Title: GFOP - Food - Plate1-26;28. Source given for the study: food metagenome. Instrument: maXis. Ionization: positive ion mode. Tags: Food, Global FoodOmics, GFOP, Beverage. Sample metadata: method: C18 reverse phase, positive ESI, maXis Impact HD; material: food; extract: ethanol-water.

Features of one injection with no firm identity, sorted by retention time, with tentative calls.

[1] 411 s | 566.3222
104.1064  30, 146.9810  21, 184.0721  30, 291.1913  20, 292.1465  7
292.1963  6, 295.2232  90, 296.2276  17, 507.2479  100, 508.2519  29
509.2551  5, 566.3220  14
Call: Probably LPC 20:4, C28H50NO7P, as [M+Na]+. A better scan would help confirm this.
Assigned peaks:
104.1064 C5H14NO+
146.9810 C2H5NaO4P+
507.2479 C25H41NaO7P+ loss of C3H9N
566.3220 C28H50NNaO7P+ precursor

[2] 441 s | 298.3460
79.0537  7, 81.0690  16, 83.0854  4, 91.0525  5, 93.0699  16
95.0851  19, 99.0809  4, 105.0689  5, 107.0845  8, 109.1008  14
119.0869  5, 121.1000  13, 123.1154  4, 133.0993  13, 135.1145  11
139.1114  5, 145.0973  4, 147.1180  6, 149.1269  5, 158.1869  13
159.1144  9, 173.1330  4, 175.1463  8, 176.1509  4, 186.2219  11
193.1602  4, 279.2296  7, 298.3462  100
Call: Ion formula C20H44N+; adduct and structure open. A better scan would help confirm this.

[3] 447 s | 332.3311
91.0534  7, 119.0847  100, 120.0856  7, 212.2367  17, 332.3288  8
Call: Likely dodecyl-[(4-ethylphenyl)methyl]-dimethylazanium, CCCCCCCCCCCC[N+](C)(C)Cc1ccc(CC)cc1 or a close isomer (C23H42N, [M]+). Likely class: Benzene and substituted derivatives.
Ranked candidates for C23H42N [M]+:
72% dodecyl-[(4-ethylphenyl)methyl]-dimethylazanium, CCCCCCCCCCCC[N+](C)(C)Cc1ccc(CC)cc1
28% not listed
Assigned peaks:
91.0534 C7H7+
119.0847 C9H11+
212.2367 C14H30N+
332.3288 C23H42N+ precursor

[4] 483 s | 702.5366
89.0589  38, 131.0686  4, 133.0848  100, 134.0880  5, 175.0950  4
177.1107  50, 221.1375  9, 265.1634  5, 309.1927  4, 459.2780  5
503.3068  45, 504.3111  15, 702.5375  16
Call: Tentative composition C35H76NO12+.
Ranked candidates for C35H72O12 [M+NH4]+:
26% CCCCCCCCCCCCCOCCOCCOCCOCCOCCOCCOCCOCCOCCOCCOCCO
4% CCCCCCCCCCCC(C)OCCOCCOCCOCCOCCOCCOCCOCCOCCOCCOCCO (in silico)
70% not listed
Assigned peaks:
89.0589 C4H9O2+
131.0686 C6H11O3+
133.0848 C6H13O3+
175.0950 C8H15O4+
177.1107 C8H17O4+
221.1375 C10H21O5+
265.1634 C12H25O6+
459.2780 C20H43O11+
503.3068 C22H47O12+
702.5375 C35H76NO12+ precursor

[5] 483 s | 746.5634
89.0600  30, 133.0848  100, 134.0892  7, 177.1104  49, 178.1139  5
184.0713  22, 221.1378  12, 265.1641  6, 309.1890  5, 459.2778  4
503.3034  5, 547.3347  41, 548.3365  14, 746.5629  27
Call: C37H80NO13+; most likely C37H76O13 as [M+NH4]+. No structure assigned. Likely class: Organooxygen compounds.
Ranked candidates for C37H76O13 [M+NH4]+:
9% CCCCCCCCCCCCCOCCOCCOCCOCCOCCOCCOCCOCCOCCOCCOCCOCCO
6% CCCCCCCCCCCC(C)OCCOCCOCCOCCOCCOCCOCCOCCOCCOCCOCCOCCO (in silico)
85% not listed
Assigned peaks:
89.0600 C4H9O2+
133.0848 C6H13O3+
177.1104 C8H17O4+
221.1378 C10H21O5+
265.1641 C12H25O6+
309.1890 C14H29O7+
459.2778 C20H43O11+
503.3034 C22H47O12+
746.5629 C37H80NO13+ precursor

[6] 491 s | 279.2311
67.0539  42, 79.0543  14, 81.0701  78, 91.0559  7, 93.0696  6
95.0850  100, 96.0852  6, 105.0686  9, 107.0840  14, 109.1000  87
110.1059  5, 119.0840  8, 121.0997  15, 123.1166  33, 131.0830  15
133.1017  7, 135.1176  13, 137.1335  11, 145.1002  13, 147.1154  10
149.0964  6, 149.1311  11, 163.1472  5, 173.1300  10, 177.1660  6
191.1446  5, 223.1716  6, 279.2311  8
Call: Probably FA 18:3, C18H30O2, as [M+H]+.
Assigned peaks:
67.0539 C5H7+
79.0543 C6H7+
81.0701 C6H9+
93.0696 C7H9+
95.0850 C7H11+
105.0686 C8H9+
107.0840 C8H11+
109.1000 C8H13+
119.0840 C9H11+
121.0997 C9H13+
123.1166 C9H15+
133.1017 C10H13+
145.1002 C11H13+
147.1154 C11H15+
149.0964 C10H13O+
149.1311 C11H17+
163.1472 C12H19+
279.2311 C18H31O2+ precursor

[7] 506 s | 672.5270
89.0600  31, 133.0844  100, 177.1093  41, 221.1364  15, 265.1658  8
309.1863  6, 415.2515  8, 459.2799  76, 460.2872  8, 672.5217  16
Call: C34H74NO11+; most likely C34H70O11 as [M+NH4]+. No structure assigned. Likely class: Organooxygen compounds.
Ranked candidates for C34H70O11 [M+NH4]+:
49% CCCCCCCCCCCCCCOCCOCCOCCOCCOCCOCCOCCOCCOCCOCCO
51% not listed
Assigned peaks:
89.0600 C4H9O2+
133.0844 C6H13O3+
221.1364 C10H21O5+
309.1863 C14H29O7+
415.2515 C18H39O10+
459.2799 C20H43O11+
672.5217 C34H74NO11+ precursor

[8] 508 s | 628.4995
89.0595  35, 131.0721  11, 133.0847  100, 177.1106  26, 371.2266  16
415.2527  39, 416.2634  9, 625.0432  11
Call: C32H70NO10+; most likely C32H66O10 as [M+NH4]+. No structure assigned. Likely class: Organooxygen compounds.
Ranked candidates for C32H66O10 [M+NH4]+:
29% CCCCCCCCCCCCCCOCCOCCOCCOCCOCCOCCOCCOCCOCCO
4% CCCCCCCCCCCCC(C)OCCOCCOCCOCCOCCOCCOCCOCCOCCO (in silico)
67% not listed
Assigned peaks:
89.0595 C4H9O2+
133.0847 C6H13O3+
177.1106 C8H17O4+
371.2266 C16H35O9+
415.2527 C18H39O10+

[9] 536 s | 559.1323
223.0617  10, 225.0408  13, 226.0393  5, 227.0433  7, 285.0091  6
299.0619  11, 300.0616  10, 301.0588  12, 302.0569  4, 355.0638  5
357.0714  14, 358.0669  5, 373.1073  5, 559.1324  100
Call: Reads as siloxane background ion. A better scan would help confirm this.

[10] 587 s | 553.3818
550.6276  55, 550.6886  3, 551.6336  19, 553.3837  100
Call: Tentative composition C33H54NaO5+. Another ion of the same compound would help confirm this.

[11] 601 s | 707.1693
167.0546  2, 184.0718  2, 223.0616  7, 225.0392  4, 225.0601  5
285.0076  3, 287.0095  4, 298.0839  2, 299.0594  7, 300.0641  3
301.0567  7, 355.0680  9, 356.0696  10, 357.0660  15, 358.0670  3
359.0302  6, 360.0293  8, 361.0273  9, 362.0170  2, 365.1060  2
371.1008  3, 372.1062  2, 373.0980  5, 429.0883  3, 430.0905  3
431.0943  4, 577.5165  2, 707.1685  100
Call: Reads as siloxane background ion. A better scan would help confirm this.

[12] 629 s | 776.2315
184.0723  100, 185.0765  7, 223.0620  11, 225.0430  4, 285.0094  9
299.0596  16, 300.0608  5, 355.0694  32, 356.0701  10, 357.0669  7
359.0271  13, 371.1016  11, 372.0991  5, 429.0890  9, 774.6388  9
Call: Reads as siloxane background ion.

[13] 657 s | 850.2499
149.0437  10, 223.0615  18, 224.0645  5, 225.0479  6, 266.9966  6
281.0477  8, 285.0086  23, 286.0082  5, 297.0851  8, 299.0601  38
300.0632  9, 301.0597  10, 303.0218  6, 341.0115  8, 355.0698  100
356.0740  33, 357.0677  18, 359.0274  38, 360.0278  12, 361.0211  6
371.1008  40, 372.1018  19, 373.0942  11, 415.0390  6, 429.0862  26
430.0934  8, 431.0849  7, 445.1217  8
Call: Reads as siloxane background ion.

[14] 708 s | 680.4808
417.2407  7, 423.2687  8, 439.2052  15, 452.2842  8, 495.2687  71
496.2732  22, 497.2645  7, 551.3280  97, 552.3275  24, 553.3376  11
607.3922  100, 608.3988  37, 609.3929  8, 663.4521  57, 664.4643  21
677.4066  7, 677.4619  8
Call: Likely Tris(2,4-di-tert-butylphenyl)phosphate, CC(C)(C)c1ccc(OP(=O)(Oc2ccc(C(C)(C)C)cc2C(C)(C)C)Oc2ccc(C(C)(C)C)cc2C(C)(C)C)c(C(C)(C)C)c1 (C42H63O4P, [M+NH4]+). Likely class: Organic phosphoric acids and derivatives.
Ranked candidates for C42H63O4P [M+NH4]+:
80% Tris(2,4-di-tert-butylphenyl)phosphate, CC(C)(C)c1ccc(OP(=O)(Oc2ccc(C(C)(C)C)cc2C(C)(C)C)Oc2ccc(C(C)(C)C)cc2C(C)(C)C)c(C(C)(C)C)c1
20% not listed
Assigned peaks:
551.3280 C34H48O4P+
553.3376 C34H50O4P+
607.3922 C38H56O4P+ loss of C4H11N
663.4521 C42H64O4P+ loss of NH3

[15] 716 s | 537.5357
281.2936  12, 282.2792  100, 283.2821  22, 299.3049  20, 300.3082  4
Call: [M+H]+ of C34H68N2O2; a weak lead is N-[2-(hexadecanoylamino)ethyl]hexadecanamide, CCCCCCCCCCCCCCCC(=O)NCCNC(=O)CCCCCCCCCCCCCCC or something close to it. Likely class: Fatty Acyls.
Ranked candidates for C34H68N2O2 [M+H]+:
68% N-[2-(hexadecanoylamino)ethyl]hexadecanamide, CCCCCCCCCCCCCCCC(=O)NCCNC(=O)CCCCCCCCCCCCCCC
32% not listed
Assigned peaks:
281.2936 C18H37N2+
282.2792 C18H36NO+
299.3049 C18H39N2O+
